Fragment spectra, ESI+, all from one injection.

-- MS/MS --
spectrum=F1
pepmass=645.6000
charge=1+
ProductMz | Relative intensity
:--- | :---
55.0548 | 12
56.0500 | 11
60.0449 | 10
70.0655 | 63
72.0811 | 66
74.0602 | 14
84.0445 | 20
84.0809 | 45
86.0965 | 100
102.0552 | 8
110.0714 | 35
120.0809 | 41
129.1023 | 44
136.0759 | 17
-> Fragments with one fitting formula: 136.0759 C8H10NO+, 129.1023 C6H13N2O+, 120.0809 C8H10N+, 110.0714 C5H8N3+, 102.0552 C4H8NO2+, 86.0965 C5H12N+, 84.0809 C5H10N+, 84.0445 C4H6NO+, 74.0602 C3H8NO+, 72.0811 C4H10N+, 70.0655 C4H8N+, 60.0449 C2H6NO+, 56.0500 C3H6N+, 55.0548 C4H7+. Commonly read as 136.0759 (tyrosine immonium), 120.0809 (phenylalanine immonium), 110.0714 (histidine immonium), though other structures fit. No confident formula. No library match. Retention time: 270 s.

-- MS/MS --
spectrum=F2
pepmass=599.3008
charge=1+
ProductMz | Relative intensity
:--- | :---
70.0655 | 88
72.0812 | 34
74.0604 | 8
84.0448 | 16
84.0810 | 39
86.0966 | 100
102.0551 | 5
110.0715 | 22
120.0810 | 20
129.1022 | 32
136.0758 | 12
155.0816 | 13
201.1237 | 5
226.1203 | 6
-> Fragments with one fitting formula: 155.0816 C7H11N2O2+, 136.0758 C8H10NO+, 129.1022 C6H13N2O+, 120.0810 C8H10N+, 110.0715 C5H8N3+, 86.0966 C5H12N+, 84.0810 C5H10N+, 84.0448 C4H6NO+, 74.0604 C3H8NO+, 72.0812 C4H10N+, 70.0655 C4H8N+. Commonly read as 120.0810 (phenylalanine immonium), 110.0715 (histidine immonium), 86.0966 (leucine or isoleucine immonium), though other structures fit. No confident formula. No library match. Retention time: 200 s.

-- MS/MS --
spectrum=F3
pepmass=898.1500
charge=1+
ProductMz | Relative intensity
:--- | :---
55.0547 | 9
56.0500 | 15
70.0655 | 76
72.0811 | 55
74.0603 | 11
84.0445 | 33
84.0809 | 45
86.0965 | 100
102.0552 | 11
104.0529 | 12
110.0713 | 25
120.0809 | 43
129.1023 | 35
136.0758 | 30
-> Fragments with one fitting formula: 136.0758 C8H10NO+, 129.1023 C6H13N2O+, 120.0809 C8H10N+, 110.0713 C5H8N3+, 102.0552 C4H8NO2+, 86.0965 C5H12N+, 84.0809 C5H10N+, 84.0445 C4H6NO+, 74.0603 C3H8NO+, 72.0811 C4H10N+, 70.0655 C4H8N+, 56.0500 C3H6N+, 55.0547 C4H7+. Commonly read as 136.0758 (tyrosine immonium), 120.0809 (phenylalanine immonium), 110.0713 (histidine immonium), though other structures fit. No confident formula. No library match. Retention time: 322 s.

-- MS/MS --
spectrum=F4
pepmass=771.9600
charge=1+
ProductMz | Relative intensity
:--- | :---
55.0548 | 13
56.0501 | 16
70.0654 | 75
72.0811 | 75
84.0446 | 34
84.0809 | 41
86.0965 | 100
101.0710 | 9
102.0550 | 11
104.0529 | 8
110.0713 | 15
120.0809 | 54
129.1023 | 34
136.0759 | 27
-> Fragments with one fitting formula: 136.0759 C8H10NO+, 129.1023 C6H13N2O+, 120.0809 C8H10N+, 110.0713 C5H8N3+, 102.0550 C4H8NO2+, 101.0710 C4H9N2O+, 86.0965 C5H12N+, 84.0809 C5H10N+, 84.0446 C4H6NO+, 72.0811 C4H10N+, 70.0654 C4H8N+, 56.0501 C3H6N+, 55.0548 C4H7+. Commonly read as 136.0759 (tyrosine immonium), 120.0809 (phenylalanine immonium), 86.0965 (leucine or isoleucine immonium), though other structures fit. No confident formula. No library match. Retention time: 337 s.

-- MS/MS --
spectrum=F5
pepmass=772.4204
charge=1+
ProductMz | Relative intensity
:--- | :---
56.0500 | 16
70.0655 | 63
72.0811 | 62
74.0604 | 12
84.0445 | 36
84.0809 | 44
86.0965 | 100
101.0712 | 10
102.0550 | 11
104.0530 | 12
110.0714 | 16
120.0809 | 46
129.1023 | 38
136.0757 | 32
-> Fragments with one fitting formula: 136.0757 C8H10NO+, 129.1023 C6H13N2O+, 120.0809 C8H10N+, 110.0714 C5H8N3+, 102.0550 C4H8NO2+, 101.0712 C4H9N2O+, 86.0965 C5H12N+, 84.0809 C5H10N+, 84.0445 C4H6NO+, 74.0604 C3H8NO+, 72.0811 C4H10N+, 70.0655 C4H8N+, 56.0500 C3H6N+. Commonly read as 136.0757 (tyrosine immonium), 120.0809 (phenylalanine immonium), 110.0714 (histidine immonium), though other structures fit. No confident formula. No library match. Retention time: 323 s.

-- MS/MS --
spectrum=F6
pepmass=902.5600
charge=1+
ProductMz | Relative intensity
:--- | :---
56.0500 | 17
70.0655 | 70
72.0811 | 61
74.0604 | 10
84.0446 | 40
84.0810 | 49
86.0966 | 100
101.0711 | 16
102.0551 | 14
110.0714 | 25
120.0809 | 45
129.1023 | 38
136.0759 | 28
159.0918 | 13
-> Fragments with one fitting formula: 159.0918 C10H11N2+, 136.0759 C8H10NO+, 129.1023 C6H13N2O+, 120.0809 C8H10N+, 110.0714 C5H8N3+, 102.0551 C4H8NO2+, 101.0711 C4H9N2O+, 86.0966 C5H12N+, 84.0810 C5H10N+, 84.0446 C4H6NO+, 74.0604 C3H8NO+, 72.0811 C4H10N+, 70.0655 C4H8N+, 56.0500 C3H6N+. Commonly read as 136.0759 (tyrosine immonium), 120.0809 (phenylalanine immonium), 110.0714 (histidine immonium), though other structures fit. No confident formula. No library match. Retention time: 293 s.

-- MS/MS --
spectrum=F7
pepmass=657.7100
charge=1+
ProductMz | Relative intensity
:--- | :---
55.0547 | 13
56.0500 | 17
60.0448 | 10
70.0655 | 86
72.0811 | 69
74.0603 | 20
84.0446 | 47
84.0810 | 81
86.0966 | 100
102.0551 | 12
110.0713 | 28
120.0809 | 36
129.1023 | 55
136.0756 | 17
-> Fragments with one fitting formula: 136.0756 C8H10NO+, 129.1023 C6H13N2O+, 120.0809 C8H10N+, 110.0713 C5H8N3+, 102.0551 C4H8NO2+, 86.0966 C5H12N+, 84.0810 C5H10N+, 84.0446 C4H6NO+, 74.0603 C3H8NO+, 72.0811 C4H10N+, 70.0655 C4H8N+, 60.0448 C2H6NO+, 56.0500 C3H6N+, 55.0547 C4H7+. Commonly read as 136.0756 (tyrosine immonium), 120.0809 (phenylalanine immonium), 110.0713 (histidine immonium), though other structures fit. No confident formula. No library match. Retention time: 258 s.

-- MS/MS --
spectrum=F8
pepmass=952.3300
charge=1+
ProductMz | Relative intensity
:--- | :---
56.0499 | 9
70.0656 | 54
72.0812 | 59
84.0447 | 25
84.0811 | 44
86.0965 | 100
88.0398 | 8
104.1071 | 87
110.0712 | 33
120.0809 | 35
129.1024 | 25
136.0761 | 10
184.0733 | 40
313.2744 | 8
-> Fragments with one fitting formula: 136.0761 C8H10NO+, 129.1024 C6H13N2O+, 120.0809 C8H10N+, 110.0712 C5H8N3+, 104.1071 C5H14NO+, 88.0398 C3H6NO2+, 86.0965 C5H12N+, 84.0811 C5H10N+, 84.0447 C4H6NO+, 72.0812 C4H10N+, 70.0656 C4H8N+, 56.0499 C3H6N+. Commonly read as 120.0809 (phenylalanine immonium), 110.0712 (histidine immonium), 104.1071 (choline), though other structures fit. No confident formula. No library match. Retention time: 373 s.

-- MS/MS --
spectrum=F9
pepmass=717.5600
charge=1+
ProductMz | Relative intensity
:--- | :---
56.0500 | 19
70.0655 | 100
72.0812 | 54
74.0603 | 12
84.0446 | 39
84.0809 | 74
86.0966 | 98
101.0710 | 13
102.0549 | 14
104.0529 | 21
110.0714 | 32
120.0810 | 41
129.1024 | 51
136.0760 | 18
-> Fragments with one fitting formula: 136.0760 C8H10NO+, 129.1024 C6H13N2O+, 120.0810 C8H10N+, 110.0714 C5H8N3+, 102.0549 C4H8NO2+, 101.0710 C4H9N2O+, 86.0966 C5H12N+, 84.0809 C5H10N+, 84.0446 C4H6NO+, 74.0603 C3H8NO+, 72.0812 C4H10N+, 70.0655 C4H8N+, 56.0500 C3H6N+. Commonly read as 136.0760 (tyrosine immonium), 120.0810 (phenylalanine immonium), 110.0714 (histidine immonium), though other structures fit. No confident formula. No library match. Retention time: 222 s.

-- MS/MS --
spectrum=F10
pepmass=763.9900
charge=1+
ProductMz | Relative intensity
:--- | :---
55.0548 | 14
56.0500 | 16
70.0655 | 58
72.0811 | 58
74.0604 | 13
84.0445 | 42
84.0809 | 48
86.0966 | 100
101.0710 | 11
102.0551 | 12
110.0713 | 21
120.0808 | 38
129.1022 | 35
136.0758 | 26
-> Fragments with one fitting formula: 136.0758 C8H10NO+, 129.1022 C6H13N2O+, 120.0808 C8H10N+, 110.0713 C5H8N3+, 102.0551 C4H8NO2+, 101.0710 C4H9N2O+, 86.0966 C5H12N+, 84.0809 C5H10N+, 84.0445 C4H6NO+, 74.0604 C3H8NO+, 72.0811 C4H10N+, 70.0655 C4H8N+, 56.0500 C3H6N+, 55.0548 C4H7+. Commonly read as 136.0758 (tyrosine immonium), 120.0808 (phenylalanine immonium), 110.0713 (histidine immonium), though other structures fit. No confident formula. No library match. Retention time: 290 s.

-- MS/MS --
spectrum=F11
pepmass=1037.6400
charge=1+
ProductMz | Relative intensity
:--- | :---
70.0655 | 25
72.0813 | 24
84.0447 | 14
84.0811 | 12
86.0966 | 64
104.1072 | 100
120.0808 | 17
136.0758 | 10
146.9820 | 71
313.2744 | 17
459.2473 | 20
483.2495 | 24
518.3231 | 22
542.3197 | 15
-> Fragments with one fitting formula: 136.0758 C8H10NO+, 120.0808 C8H10N+, 104.1072 C5H14NO+, 86.0966 C5H12N+, 84.0811 C5H10N+, 84.0447 C4H6NO+, 72.0813 C4H10N+, 70.0655 C4H8N+. Commonly read as 120.0808 (phenylalanine immonium), 104.1072 (choline), 70.0655 (proline immonium), though other structures fit. No confident formula. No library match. Retention time: 365 s.

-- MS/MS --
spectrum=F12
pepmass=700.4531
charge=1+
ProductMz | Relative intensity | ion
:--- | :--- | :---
67.0545 | 6 | C5H7+
73.9711 | 6 | 
86.0967 | 65 | C5H12N+
91.0390 | 6 | C3H7O3+
109.1018 | 7 | C8H13+
111.0188 | 6 | 
146.9818 | 70 | C2H5NaO4P+
170.9276 | 6 | 
254.9706 | 6 | 
346.1068 | 7 | 
517.3883 | 100 | 
518.3947 | 9 | 
561.8226 | 7 | 
641.3792 | 39 | C32H59NaO9P+ loss of C3H9N
-> A weak lead: PC 27:1;O, C35H68NO9P, [M+Na]+. (p = 0.59). Retention time: 474 s.

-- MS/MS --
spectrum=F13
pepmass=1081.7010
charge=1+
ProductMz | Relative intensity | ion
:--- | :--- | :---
60.0448 | 6 | C2H6NO+
126.0545 | 35 | C6H8NO2+
138.0552 | 31 | C7H8NO2+
144.0655 | 36 | C6H10NO3+
168.0659 | 19 | C8H10NO3+
186.0758 | 51 | C8H12NO4+
204.0870 | 100 | C8H14NO5+
252.2694 | 17 | C17H34N+
264.2685 | 86 | C18H34N+
282.2803 | 7 | C18H36NO+
518.4974 | 6 | 
536.5059 | 20 | 
923.7387 | 8 | 
1030.5470 | 7 | 
-> Likely formula C54H100N2O19 ([M+H]+, ion C54H101N2O19+). Likely class: Sphingolipids. (p = 0.84). Retention time: 535 s.
Structure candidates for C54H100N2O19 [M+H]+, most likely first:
- 9% CCCCCCCCCCCCCC=CC(O)C(COC1OC(CO)C(OC2OC(CO)C(OC3OC(CO)C(O)C(O)C3NC(C)=O)C(O)C2O)C(O)C1O)NC(=O)C(O)CCCCCCCCCCCCCC (in silico)
- 5% GA2 t18:0/16:1, CCCCCCC=CCCCCCCCC(=O)NC(COC1OC(CO)C(OC2OC(CO)C(OC3OC(CO)C(O)C(O)C3NC(C)=O)C(O)C2O)C(O)C1O)C(O)C(O)CCCCCCCCCCCCCC
- 86% not listed

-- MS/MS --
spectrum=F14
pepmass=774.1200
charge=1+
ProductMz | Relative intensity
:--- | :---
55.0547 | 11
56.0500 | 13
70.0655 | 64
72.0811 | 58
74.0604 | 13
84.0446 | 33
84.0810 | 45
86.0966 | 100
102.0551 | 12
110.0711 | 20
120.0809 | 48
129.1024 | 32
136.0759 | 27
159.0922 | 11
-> Fragments with one fitting formula: 159.0922 C10H11N2+, 136.0759 C8H10NO+, 129.1024 C6H13N2O+, 120.0809 C8H10N+, 110.0711 C5H8N3+, 102.0551 C4H8NO2+, 86.0966 C5H12N+, 84.0810 C5H10N+, 84.0446 C4H6NO+, 74.0604 C3H8NO+, 72.0811 C4H10N+, 70.0655 C4H8N+, 56.0500 C3H6N+, 55.0547 C4H7+. Commonly read as 136.0759 (tyrosine immonium), 120.0809 (phenylalanine immonium), 110.0711 (histidine immonium), though other structures fit. No confident formula. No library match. Retention time: 331 s.

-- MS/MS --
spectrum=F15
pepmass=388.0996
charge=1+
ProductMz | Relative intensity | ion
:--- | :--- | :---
70.0654 | 100 | C4H8N+
72.0810 | 26 | C4H10N+
84.0445 | 9 | C4H6NO+
84.0809 | 25 | C5H10N+
86.0966 | 32 | C5H12N+
116.0713 | 8 | C5H10NO2+
120.0809 | 19 | C8H10N+
122.0271 | 41 | C3H8NO2S+
129.1019 | 41 | C6H13N2O+
174.0918 | 12 | C11H12NO+
175.0869 | 23 | C10H11N2O+
215.1396 | 66 | C10H19N2O3+
220.0974 | 8 | C12H14NO3+
267.0800 | 60 | C12H15N2O3S+
-> Likely formula C15H21N3O5S2 ([M+H]+, ion C15H22N3O5S2+). (p = 0.77). Retention time: 36 s.
Structure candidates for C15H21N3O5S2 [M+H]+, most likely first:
- 9% NC(CSSCC(N)C(=O)NC(Cc1ccccc1)C(=O)O)C(=O)O (in silico)
- 5% NC(CSSCC(NC(=O)C(N)Cc1ccccc1)C(=O)O)C(=O)O (in silico)
- 4% NC(CSSC(C(=O)C(N)Cc1ccccc1)C(N)C(=O)O)C(=O)O
- 82% not listed

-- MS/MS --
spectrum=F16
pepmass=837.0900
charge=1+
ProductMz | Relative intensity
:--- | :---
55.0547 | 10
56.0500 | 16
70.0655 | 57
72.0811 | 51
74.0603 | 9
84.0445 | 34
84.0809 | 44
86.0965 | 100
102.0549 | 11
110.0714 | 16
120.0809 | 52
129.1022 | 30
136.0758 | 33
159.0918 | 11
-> Fragments with one fitting formula: 159.0918 C10H11N2+, 136.0758 C8H10NO+, 129.1022 C6H13N2O+, 120.0809 C8H10N+, 110.0714 C5H8N3+, 102.0549 C4H8NO2+, 86.0965 C5H12N+, 84.0809 C5H10N+, 84.0445 C4H6NO+, 74.0603 C3H8NO+, 72.0811 C4H10N+, 70.0655 C4H8N+, 56.0500 C3H6N+, 55.0547 C4H7+. Commonly read as 136.0758 (tyrosine immonium), 120.0809 (phenylalanine immonium), 110.0714 (histidine immonium), though other structures fit. No confident formula. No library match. Retention time: 319 s.

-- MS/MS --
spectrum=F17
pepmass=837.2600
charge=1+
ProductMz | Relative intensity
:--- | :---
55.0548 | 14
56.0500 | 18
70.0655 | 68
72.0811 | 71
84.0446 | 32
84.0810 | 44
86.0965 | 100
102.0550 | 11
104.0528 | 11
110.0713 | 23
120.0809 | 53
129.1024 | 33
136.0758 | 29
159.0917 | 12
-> Fragments with one fitting formula: 159.0917 C10H11N2+, 136.0758 C8H10NO+, 129.1024 C6H13N2O+, 120.0809 C8H10N+, 110.0713 C5H8N3+, 102.0550 C4H8NO2+, 86.0965 C5H12N+, 84.0810 C5H10N+, 84.0446 C4H6NO+, 72.0811 C4H10N+, 70.0655 C4H8N+, 56.0500 C3H6N+, 55.0548 C4H7+. Commonly read as 136.0758 (tyrosine immonium), 120.0809 (phenylalanine immonium), 110.0713 (histidine immonium), though other structures fit. No confident formula. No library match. Retention time: 339 s.

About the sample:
Organism or sample type: Mus musculus
Acquired on: Q Exactive
Study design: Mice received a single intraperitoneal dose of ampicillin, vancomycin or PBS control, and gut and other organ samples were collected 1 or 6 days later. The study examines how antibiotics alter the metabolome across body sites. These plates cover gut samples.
This injection: extract: methanol-water (1:1); method: reverse phase C18, positive ESI, Q Exactive
Project: ABX 3D Mouse Plates 1-16
Keywords: 3DMouse
